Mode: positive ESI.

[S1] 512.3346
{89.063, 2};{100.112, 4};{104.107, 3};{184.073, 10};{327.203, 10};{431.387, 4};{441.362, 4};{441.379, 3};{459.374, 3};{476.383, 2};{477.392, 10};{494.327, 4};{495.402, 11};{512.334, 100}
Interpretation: The ion is C24H51NO8P+. This scan alone may not settle the call. Elutes at 1.2 min.

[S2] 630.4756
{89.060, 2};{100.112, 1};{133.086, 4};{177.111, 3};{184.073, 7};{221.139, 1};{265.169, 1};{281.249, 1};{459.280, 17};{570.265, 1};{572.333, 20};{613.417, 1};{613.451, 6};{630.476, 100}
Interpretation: Neutral losses: NH3 to 613.451. Fragments with one fitting formula: 89.060 C4H9O2+. Elutes at 1.2 min.

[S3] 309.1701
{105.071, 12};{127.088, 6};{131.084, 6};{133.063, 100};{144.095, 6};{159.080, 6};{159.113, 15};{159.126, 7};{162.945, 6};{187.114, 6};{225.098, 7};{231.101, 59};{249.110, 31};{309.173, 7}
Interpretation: Ion formula probably C17H25O5+. This scan alone may not settle the call. Elutes at 1.2 min.

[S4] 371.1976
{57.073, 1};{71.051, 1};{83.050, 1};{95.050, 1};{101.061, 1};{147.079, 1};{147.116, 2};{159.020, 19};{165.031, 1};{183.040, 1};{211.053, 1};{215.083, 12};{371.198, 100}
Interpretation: Likely metal adduct ion. Elutes at 1.2 min.

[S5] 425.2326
{83.084, 3};{85.029, 19} "C4H5O2+";{86.032, 5};{99.042, 5};{105.071, 7};{133.064, 100} "C9H9O+";{135.075, 5};{141.089, 11};{177.128, 13} "C12H17O+";{233.115, 10};{249.110, 5};{291.158, 48} "C17H23O4+";{326.282, 17};{425.230, 51} "C26H33O5+ (precursor)"
Interpretation: Ion formula probably C26H33O5+. This scan alone may not settle the call. Elutes at 1.3 min.

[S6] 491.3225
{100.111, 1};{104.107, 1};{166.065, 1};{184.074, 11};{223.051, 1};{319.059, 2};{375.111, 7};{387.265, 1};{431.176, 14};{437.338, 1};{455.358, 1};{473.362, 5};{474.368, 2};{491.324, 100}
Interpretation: Ion formula probably C24H48N2O6P+. Elutes at 1.3 min.

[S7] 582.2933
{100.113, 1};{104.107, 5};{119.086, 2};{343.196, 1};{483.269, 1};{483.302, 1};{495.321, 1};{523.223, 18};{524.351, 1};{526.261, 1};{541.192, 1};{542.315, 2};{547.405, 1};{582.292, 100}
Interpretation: Fragments with one fitting formula: 119.086 C9H11+, 104.107 C5H14NO+. Elutes at 1.3 min.

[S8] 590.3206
{104.105, 3};{133.088, 1};{146.979, 2};{177.112, 1};{247.205, 2};{291.240, 2};{335.245, 1};{385.270, 2};{407.250, 2};{415.220, 2} "C19H37NaO6P+";{447.258, 3};{531.247, 45} "C27H41NaO7P+";{573.395, 8};{590.321, 100} "C30H50NNaO7P+ (precursor)"
Interpretation: Likely the lipid LPC 22:6 (C30H50NO7P, [M+Na]+). Elutes at 1.3 min.

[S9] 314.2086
{91.055, 5};{100.113, 4};{117.070, 3};{119.086, 100} "C9H11+";{149.022, 2};{191.106, 3};{249.166, 11};{261.162, 7} "C20H21+";{279.175, 19} "C20H23O+";{279.233, 4};{297.242, 5};{314.210, 19} "C20H28NO2+ (precursor)"
Interpretation: Likely formula C20H24O2 ([M+NH4]+, ion C20H28NO2+). Elutes at 1.3 min.

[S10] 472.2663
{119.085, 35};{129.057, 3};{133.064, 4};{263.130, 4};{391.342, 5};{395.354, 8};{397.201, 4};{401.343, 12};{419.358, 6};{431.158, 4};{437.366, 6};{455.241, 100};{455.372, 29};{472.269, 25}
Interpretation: Formula candidates: C27H38NO6+ 0.16; C22H38N3O8+ 0.14. Neutral losses: NH3 to 455.241. Fragments with one fitting formula: 119.085 C9H11+. Elutes at 1.3 min.

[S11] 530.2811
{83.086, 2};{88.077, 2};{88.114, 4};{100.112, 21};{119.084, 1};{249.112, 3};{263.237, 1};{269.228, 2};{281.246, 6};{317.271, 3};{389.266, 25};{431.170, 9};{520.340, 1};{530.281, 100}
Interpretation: Fragments with one fitting formula: 100.112 C6H14N+, 83.086 C6H11+. Elutes at 1.3 min.

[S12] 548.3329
{125.001, 1};{184.073, 45} "C5H15NO4P+";{407.253, 1};{449.187, 2};{475.126, 2};{487.219, 3};{505.229, 8};{531.188, 2};{548.333, 100} "C27H51NO8P+ (precursor)"
Interpretation: Ion formula probably C27H51NO8P+. Elutes at 1.3 min.

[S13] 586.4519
{89.060, 2} "C4H9O2+";{100.113, 2};{133.087, 5};{177.114, 2} "C11H15NO+•";{221.137, 1} "C10H21O5+";{243.235, 1};{265.162, 1};{371.223, 2};{415.254, 17} "C18H39O10+";{487.191, 1};{487.206, 1};{569.429, 10} "C29H61O10+";{569.789, 1};{586.450, 100} "C29H64NO10+ (precursor)"
Interpretation: [M+NH4]+ of C29H60O10; a weak lead is CCCCCCCCCCCOCCOCCOCCOCCOCCOCCOCCOCCOCCO or something close to it. Elutes at 1.3 min.
Structure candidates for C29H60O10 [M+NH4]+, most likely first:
  CCCCCCCCCCCOCCOCCOCCOCCOCCOCCOCCOCCOCCO 0.24
  CCCCCCCCCC(C)OCCOCCOCCOCCOCCOCCOCCOCCOCCO (in silico) 0.05
  other 0.71

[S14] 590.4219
{89.061, 1};{121.064, 2} "C8H9O+";{133.087, 3};{177.116, 2};{247.205, 3} "C17H27O+";{291.236, 4};{415.219, 1};{447.255, 3};{447.271, 2};{487.220, 1};{530.311, 2};{530.337, 2};{573.400, 24} "C31H57O9+";{590.425, 100} "C31H60NO9+ (precursor)"
Interpretation: Likely formula C31H56O9 ([M+NH4]+, ion C31H60NO9+). This scan alone may not settle the call. Elutes at 1.4 min.
Structure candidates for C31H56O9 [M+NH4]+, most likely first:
  CCCCCCCCCc1ccc(OCCOCCOCCOCCOCCOCCOCCOCCO)cc1 0.43
  other 0.57

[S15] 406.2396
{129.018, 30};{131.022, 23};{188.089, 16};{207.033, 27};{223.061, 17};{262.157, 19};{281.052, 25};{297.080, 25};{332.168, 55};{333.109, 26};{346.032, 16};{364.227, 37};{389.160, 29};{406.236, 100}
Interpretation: Likely siloxane background ion. This scan alone may not settle the call. Elutes at 1.5 min.

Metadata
Run type: pooled QC
Method: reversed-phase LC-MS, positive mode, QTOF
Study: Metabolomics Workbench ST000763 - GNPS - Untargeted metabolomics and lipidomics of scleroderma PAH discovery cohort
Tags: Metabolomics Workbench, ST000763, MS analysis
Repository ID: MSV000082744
